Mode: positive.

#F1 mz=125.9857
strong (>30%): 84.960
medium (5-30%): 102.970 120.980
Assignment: Reads as calcium adduct ion (CaC3H4NO2+). Confidence 0.65. tR 181 s.

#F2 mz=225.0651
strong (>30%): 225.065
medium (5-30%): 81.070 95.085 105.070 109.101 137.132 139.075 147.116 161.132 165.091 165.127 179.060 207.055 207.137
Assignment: Composition C13H9N2O2+; not identified further. A better scan would help confirm this. tR 201 s.

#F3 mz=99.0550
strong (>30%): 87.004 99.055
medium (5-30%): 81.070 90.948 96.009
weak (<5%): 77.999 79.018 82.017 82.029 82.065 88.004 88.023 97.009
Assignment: Composition C4H7N2O+; not identified further. A better scan would help confirm this. tR 193 s.

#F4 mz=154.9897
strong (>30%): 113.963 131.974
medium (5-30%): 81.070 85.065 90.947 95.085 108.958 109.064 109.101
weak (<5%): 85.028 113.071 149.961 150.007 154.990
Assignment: Reads as iron adduct ion (FeC4H7N2O+). Confidence 0.92. tR 181 s.

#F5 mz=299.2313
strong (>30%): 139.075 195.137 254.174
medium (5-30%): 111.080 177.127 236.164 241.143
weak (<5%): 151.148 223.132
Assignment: Precursor loses C2H7N to 254.174. Tentative formulas, best first: C16H31N2O3+, score 0.86. If right, neutral C16H30N2O3, [M+H]+. Assuming C16H31N2O3+: fragment formulas: 254.174 C14H24NO3+, 236.164 C14H22NO2+, 195.137 C12H19O2+, 139.075 C8H11O2+, 111.080 C7H11O+. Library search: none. tR 176 s.

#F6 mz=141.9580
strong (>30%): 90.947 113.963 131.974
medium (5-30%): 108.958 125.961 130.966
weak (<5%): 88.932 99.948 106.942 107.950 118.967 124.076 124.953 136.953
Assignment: Likely inorganic or metal-containing ion. Confidence 0.80. tR 172 s.

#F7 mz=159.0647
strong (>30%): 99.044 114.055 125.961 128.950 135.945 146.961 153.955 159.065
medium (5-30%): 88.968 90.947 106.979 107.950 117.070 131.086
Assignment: Composition C7H11O4+; not identified further. A better scan would help confirm this. Some main peaks are unassigned, so the spectrum may be mixed. tR 171 s.

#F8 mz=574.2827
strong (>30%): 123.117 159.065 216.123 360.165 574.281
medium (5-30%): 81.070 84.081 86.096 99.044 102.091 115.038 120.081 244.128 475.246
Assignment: Best ion formula, uncertain: C27H44NO12+. Confidence 0.78. tR 174 s.
Peak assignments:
  81.070: C6H9+
  84.081: C5H10N+
  86.096: C5H12N+
  99.044: C5H7O2+
  102.091: C5H12NO+
  115.038: C5H7O3+
  120.081: C8H10N+
  123.117: C9H15+
  159.065: C7H11O4+
  216.123: C10H18NO4+
  360.165: C16H26NO8+
  574.281: C27H44NO12+ precursor

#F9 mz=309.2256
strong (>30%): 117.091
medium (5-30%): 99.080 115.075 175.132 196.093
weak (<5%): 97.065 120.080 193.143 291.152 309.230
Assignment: [M+H]+ of C15H32O6; a weak lead is PPG (5), CC(O)COC(C)COC(C)COC(C)COC(C)CO or something close to it. Likely class: Organooxygen compounds. Confidence 0.50. tR 162 s.
Peak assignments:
  99.080: C6H11O+
  115.075: C6H11O2+ (loss of C9H22O4)
  117.091: C6H13O2+ (loss of C9H20O4)
  175.132: C9H19O3+ (loss of C6H14O3)
  309.230: C15H33O6+ precursor
Chance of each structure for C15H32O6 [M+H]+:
  PPG (5), CC(O)COC(C)COC(C)COC(C)COC(C)CO: 0.20
  OCCCOCCCOCCCOCCCOCCCO: 0.10
  CC(O)COCC(C)OC(C)COCC(C)OC(C)CO: 0.08
  CC(O)COC(C)COCC(C)OCC(C)OCC(C)O: 0.05
  CC(O)COCC(C)OCC(C)OCC(C)OCC(C)O (in silico): 0.03
  other: 0.54

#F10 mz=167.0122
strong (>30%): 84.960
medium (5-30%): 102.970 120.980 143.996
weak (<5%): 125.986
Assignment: Likely inorganic or metal-containing ion. Confidence 0.80. tR 204 s.

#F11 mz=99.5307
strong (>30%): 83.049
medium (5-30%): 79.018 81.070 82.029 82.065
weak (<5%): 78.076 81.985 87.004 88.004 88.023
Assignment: No confident formula. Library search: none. tR 163 s.

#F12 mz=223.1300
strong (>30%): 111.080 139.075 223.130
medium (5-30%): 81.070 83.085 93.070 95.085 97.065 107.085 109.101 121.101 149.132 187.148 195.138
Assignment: Small ions: 109.101 C8H13+, 95.085 C7H11+, 83.085 C6H11+, 81.070 C6H9+. Tentative formulas, best first: C11H20NaO3+, score 0.11. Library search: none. tR 202 s.

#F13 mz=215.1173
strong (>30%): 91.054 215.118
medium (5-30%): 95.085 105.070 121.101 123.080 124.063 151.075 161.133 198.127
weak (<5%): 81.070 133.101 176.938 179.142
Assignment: C13H15N2O+; most likely C13H14N2O as [M+H]+. No structure assigned. Confidence 0.82. tR 161 s.
Peak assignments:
  81.070: C6H9+ (loss of C7H6N2O)
  91.054: C7H7+ (loss of C6H8N2O)
  95.085: C7H11+ (loss of C6H4N2O)
  105.070: C8H9+ (loss of C5H6N2O)
  121.101: C9H13+ (loss of C4H2N2O)
  123.080: C8H11O+ (loss of C5H4N2)
  124.063: C6H8N2O+•
  133.101: C10H13+ (loss of C3H2N2O)
  215.118: C13H15N2O+ precursor

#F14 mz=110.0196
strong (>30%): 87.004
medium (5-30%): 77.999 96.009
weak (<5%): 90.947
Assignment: Reads as magnesium adduct ion (MgC2H4N3O+). Confidence 0.92. tR 175 s.

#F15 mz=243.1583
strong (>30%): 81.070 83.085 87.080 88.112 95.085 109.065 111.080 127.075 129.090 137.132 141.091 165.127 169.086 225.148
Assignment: C13H23O4+; most likely C13H22O4 as [M+H]+. No structure assigned. Confidence 0.83. tR 198 s.
Peak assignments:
  81.070: C6H9+ (loss of C7H14O4)
  83.085: C6H11+ (loss of C7H12O4)
  87.080: C5H11O+ (loss of C8H12O3)
  95.085: C7H11+ (loss of C6H12O4)
  109.065: C7H9O+ (loss of C6H14O3)
  111.080: C7H11O+ (loss of C6H12O3)
  127.075: C7H11O2+ (loss of C6H12O2)
  129.090: C7H13O2+ (loss of C6H10O2)
  137.132: C10H17+ (loss of C3H6O4)
  141.091: C8H13O2+ (loss of C5H10O2)
  165.127: C11H17O+ (loss of C2H6O3)
  169.086: C9H13O3+ (loss of C4H10O)
  225.148: C13H21O3+ (loss of H2O)

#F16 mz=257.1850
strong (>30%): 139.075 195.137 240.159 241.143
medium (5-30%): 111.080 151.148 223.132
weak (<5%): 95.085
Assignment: C13H25N2O3+; most likely C13H21NO3 as [M+NH4]+. No structure assigned. Confidence 0.83. tR 167 s.
Peak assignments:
  111.080: C7H11O+ (loss of C6H14N2O2)
  139.075: C8H11O2+ (loss of C5H14N2O)
  151.148: C11H19+ (loss of C2H6N2O3)
  195.137: C12H19O2+ (loss of CH6N2O)
  240.159: C13H22NO3+ (loss of NH3)

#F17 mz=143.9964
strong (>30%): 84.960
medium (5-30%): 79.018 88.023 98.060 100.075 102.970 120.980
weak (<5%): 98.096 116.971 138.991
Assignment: Reads as calcium adduct ion (CaC3H6NO3+). Confidence 0.58. tR 187 s.

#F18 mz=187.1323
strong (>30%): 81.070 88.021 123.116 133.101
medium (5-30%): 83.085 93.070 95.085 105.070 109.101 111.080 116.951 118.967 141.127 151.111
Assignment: C10H19O3+; most likely C10H18O3 as [M+H]+. No structure assigned. Confidence 0.86. tR 178 s.
Peak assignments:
  81.070: C6H9+ (loss of C4H10O3)
  83.085: C6H11+ (loss of C4H8O3)
  93.070: C7H9+ (loss of C3H10O3)
  95.085: C7H11+ (loss of C3H8O3)
  105.070: C8H9+ (loss of C2H10O3)
  109.101: C8H13+ (loss of C2H6O3)
  111.080: C7H11O+ (loss of C3H8O2)
  123.116: C9H15+ (loss of CH2O2 + H2O)
  133.101: C10H13+ (loss of 3 H2O)
  141.127: C9H17O+ (loss of CH2O2)
  151.111: C10H15O+ (loss of 2 H2O)

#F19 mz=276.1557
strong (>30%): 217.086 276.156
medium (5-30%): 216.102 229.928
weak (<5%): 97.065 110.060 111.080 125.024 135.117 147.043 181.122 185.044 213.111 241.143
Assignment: Composition C14H23NNaO3+; not identified further. Another ion of the same compound would help confirm this. tR 177 s.

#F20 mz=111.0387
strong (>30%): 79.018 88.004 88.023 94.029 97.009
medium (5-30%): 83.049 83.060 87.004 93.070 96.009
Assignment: No confident formula. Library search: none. tR 158 s.

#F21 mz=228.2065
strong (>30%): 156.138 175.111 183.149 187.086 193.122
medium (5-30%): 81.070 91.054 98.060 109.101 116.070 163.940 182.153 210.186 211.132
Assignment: C12H26N3O+; most likely C12H25N3O as [M+H]+. No structure assigned. A better scan would help confirm this. Confidence 0.77. tR 165 s.
Peak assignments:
  81.070: C6H9+ (loss of C6H17N3O)
  91.054: C7H7+ (loss of C5H19N3O)
  98.060: C5H8NO+ (loss of C7H18N2)
  109.101: C8H13+ (loss of C4H13N3O)
  156.138: C9H18NO+ (loss of C3H8N2)
  182.153: C11H20NO+ (loss of CH6N2)
  183.149: C10H19N2O+ (loss of C2H7N)

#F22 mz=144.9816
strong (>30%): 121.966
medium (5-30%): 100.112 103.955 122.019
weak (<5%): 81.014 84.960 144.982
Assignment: Likely inorganic or metal-containing ion. Confidence 0.80. tR 182 s.

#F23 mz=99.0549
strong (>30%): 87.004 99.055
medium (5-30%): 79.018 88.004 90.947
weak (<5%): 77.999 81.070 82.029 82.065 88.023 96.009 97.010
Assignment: Composition C4H7N2O+; not identified further. A better scan would help confirm this. tR 173 s.

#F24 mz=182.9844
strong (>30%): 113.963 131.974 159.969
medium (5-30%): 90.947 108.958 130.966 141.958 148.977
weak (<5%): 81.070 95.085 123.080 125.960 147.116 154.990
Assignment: Likely inorganic or metal-containing ion. Confidence 0.80. tR 175 s.

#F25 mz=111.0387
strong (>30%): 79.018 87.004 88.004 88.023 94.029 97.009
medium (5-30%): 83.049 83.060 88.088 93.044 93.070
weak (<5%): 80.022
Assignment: No confident formula. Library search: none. tR 185 s.

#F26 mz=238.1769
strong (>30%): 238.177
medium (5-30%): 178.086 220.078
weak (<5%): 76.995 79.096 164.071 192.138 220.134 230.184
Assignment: Composition C12H25NNaO2+; not identified further. Another ion of the same compound would help confirm this. tR 190 s.

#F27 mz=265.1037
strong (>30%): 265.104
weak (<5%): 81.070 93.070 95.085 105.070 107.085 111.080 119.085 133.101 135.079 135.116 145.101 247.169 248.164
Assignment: C12H18NaO5+; most likely C12H18O5 as [M+Na]+. No structure assigned. Confidence 0.91. tR 196 s.
Peak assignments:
  81.070: C6H9+ (loss of C6H9NaO5)
  93.070: C7H9+ (loss of C5H9NaO5)
  95.085: C7H11+ (loss of C5H7NaO5)
  105.070: C8H9+ (loss of C4H9NaO5)
  107.085: C8H11+ (loss of C4H7NaO5)
  111.080: C7H11O+ (loss of C5H7NaO4)
  119.085: C9H11+ (loss of C3H7NaO5)
  133.101: C10H13+ (loss of C2H5NaO5)
  135.079: C9H11O+ (loss of C3H7NaO4)
  135.116: C10H15+ (loss of C2H3NaO5)
  145.101: C11H13+ (loss of CH5NaO5)
  265.104: C12H18NaO5+ precursor

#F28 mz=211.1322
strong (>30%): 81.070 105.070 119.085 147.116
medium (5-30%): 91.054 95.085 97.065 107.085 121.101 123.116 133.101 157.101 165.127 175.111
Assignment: A weak lead: FA 12:2;O2, C12H20O4, [M+H-H2O]+. Confidence 0.57. tR 192 s.
Peak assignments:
  81.070: C6H9+ (loss of C6H10O3)
  91.054: C7H7+ (loss of C5H12O3)
  95.085: C7H11+ (loss of C5H8O3)
  97.065: C6H9O+ (loss of C6H10O2)
  105.070: C8H9+ (loss of C4H10O3)
  107.085: C8H11+ (loss of C4H8O3)
  119.085: C9H11+ (loss of C3H8O3)
  121.101: C9H13+ (loss of C3H6O3)
  123.116: C9H15+ (loss of C3H4O3)
  133.101: C10H13+ (loss of C2H6O3)
  147.116: C11H15+ (loss of CH2O2 + H2O)
  157.101: C12H13+ (loss of 3 H2O)
  165.127: C11H17O+ (loss of CH2O2)
  175.111: C12H15O+ (loss of 2 H2O)

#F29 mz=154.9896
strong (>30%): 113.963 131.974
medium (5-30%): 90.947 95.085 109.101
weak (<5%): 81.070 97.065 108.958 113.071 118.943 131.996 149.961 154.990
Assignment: Reads as iron adduct ion (FeC4H7N2O+). Confidence 0.92. tR 160 s.

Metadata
Organism or sample type: Homo sapiens
Acquired on: Q Exactive
Study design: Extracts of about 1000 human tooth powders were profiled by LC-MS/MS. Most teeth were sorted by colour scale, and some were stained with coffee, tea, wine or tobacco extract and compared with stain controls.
Material: tooth powder
Clinical group: no disease reported
Method: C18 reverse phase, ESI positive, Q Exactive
Extract: methanol-water (1:1)
Dataset: phase2 1000 teeth
